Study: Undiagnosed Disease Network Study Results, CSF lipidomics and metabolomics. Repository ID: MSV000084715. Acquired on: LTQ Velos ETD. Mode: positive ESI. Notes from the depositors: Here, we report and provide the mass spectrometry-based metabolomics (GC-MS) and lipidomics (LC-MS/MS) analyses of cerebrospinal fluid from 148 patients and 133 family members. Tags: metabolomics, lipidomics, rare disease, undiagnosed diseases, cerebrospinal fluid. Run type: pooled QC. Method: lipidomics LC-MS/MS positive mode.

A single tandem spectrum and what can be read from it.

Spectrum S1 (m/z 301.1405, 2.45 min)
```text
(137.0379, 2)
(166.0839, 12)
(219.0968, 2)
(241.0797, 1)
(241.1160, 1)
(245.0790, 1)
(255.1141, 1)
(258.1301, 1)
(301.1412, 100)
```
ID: Composition C16H22NaO4+; not identified further. Another ion of the same compound would help confirm this.
